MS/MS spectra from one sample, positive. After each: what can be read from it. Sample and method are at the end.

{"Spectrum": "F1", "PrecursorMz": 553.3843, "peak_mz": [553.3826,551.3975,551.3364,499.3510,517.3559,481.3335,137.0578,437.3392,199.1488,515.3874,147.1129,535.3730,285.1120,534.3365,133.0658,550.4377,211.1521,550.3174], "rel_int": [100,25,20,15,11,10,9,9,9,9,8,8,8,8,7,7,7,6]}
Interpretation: Losses from the precursor: H2O to 535.3730, 3 H2O to 499.3510. No confident formula. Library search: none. Observed at 4.0 min.

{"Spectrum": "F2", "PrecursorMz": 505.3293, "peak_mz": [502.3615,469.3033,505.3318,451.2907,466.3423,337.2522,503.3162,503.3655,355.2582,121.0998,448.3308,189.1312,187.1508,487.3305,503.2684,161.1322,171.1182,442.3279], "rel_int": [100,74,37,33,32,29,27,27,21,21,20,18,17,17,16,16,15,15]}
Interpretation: Small ions: 161.1322 C12H17+. No confident formula. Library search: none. Observed at 4.0 min.

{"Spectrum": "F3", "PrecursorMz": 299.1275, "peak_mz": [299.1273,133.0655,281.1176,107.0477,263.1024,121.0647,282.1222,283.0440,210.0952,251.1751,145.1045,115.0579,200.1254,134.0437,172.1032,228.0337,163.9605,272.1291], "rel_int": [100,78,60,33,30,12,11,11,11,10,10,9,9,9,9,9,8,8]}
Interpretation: Losses from the precursor: H2O to 281.1176. Ion formula C18H19O4+; adduct and structure open. Observed at 4.1 min.

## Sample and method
Source: Mus musculus
Mass spectrometer: maXis
Material: feces
Treatment: saline, Streptococcus
Data set: CalTech murine model autism study 2nd set
Accession: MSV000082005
